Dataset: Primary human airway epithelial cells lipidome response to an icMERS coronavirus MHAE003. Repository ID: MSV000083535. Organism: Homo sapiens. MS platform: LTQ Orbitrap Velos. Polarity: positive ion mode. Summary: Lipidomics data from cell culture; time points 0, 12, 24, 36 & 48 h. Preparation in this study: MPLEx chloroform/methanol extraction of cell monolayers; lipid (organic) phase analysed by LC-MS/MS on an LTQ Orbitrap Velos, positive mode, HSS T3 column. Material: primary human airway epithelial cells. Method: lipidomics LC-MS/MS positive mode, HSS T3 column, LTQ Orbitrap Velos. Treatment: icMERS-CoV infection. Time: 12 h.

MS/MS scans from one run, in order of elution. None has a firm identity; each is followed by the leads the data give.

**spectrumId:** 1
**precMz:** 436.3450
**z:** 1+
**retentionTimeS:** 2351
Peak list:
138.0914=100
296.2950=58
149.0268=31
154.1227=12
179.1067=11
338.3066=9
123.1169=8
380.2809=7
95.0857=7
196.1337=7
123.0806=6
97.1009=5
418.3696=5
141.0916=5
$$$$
Ranked ion formulas (unconfirmed): C23H50NO4S+ (score 0.19, explains 87%). Low-mass fragments fit 154.1227 C9H16NO+, 138.0914 C8H12NO+, 123.1169 C9H15+, 123.0806 C8H11O+, 95.0857 C7H11+.

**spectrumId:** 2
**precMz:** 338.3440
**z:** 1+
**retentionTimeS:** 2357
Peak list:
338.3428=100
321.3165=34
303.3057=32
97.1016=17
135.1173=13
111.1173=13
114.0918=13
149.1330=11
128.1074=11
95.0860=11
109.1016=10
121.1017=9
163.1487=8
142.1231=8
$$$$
Low-mass fragments fit 142.1231 C8H16NO+, 135.1173 C10H15+, 128.1074 C7H14NO+, 121.1017 C9H13+, 114.0918 C6H12NO+, 111.1173 C8H15+, 109.1016 C8H13+, 97.1016 C7H13+, 95.0860 C7H11+.

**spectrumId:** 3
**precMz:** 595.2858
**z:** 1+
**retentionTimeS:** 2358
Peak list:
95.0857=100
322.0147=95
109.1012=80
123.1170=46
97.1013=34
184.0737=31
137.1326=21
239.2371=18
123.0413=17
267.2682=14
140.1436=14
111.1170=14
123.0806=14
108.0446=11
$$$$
Low-mass fragments fit 140.1436 C9H18N+, 137.1326 C10H17+, 123.1170 C9H15+, 123.0806 C8H11O+, 111.1170 C8H15+, 109.1012 C8H13+, 108.0446 C6H6NO+, 97.1013 C7H13+, 95.0857 C7H11+.

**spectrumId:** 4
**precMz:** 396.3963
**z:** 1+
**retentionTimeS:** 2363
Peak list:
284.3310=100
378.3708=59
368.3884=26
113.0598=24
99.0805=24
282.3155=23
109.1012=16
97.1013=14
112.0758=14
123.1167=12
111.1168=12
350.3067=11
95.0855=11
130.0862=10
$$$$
Low-mass fragments fit 123.1167 C9H15+, 113.0598 C6H9O2+, 112.0758 C6H10NO+, 111.1168 C8H15+, 109.1012 C8H13+, 99.0805 C6H11O+, 97.1013 C7H13+, 95.0855 C7H11+.

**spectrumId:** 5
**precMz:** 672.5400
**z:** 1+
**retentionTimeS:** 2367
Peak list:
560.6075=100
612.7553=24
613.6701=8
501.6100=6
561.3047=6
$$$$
Reads as inorganic or metal-containing ion. A better scan would help confirm this.

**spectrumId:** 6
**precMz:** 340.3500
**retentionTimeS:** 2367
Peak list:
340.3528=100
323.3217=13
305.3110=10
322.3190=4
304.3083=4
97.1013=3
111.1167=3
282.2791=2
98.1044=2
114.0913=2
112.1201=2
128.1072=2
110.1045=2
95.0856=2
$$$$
Low-mass fragments fit 128.1072 C7H14NO+, 114.0913 C6H12NO+, 111.1167 C8H15+, 97.1013 C7H13+, 95.0856 C7H11+.

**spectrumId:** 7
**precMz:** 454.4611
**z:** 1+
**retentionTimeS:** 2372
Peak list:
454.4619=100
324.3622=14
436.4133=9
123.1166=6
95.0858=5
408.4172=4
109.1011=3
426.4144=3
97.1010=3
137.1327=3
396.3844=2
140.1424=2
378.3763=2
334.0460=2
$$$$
Ion formula probably C29H60NO2+. A better scan would help confirm this.
Fragment ions: 95.0858 C7H11+; 97.1010 C7H13+; 109.1011 C8H13+; 123.1166 C9H15+; 137.1327 C10H17+; 324.3622 C22H46N+; 396.3844 C25H50NO2+ loss of C4H10; 454.4619 C29H60NO2+ (precursor)

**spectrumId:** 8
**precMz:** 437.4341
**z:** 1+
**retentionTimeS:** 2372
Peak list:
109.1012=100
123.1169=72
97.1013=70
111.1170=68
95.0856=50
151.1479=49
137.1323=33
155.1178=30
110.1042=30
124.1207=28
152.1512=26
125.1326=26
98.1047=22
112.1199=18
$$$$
Ion formula probably C29H57O2+.
Fragment ions: 95.0856 C7H11+; 97.1013 C7H13+; 109.1012 C8H13+; 111.1170 C8H15+; 123.1169 C9H15+; 125.1326 C9H17+; 137.1323 C10H17+; 151.1479 C11H19+
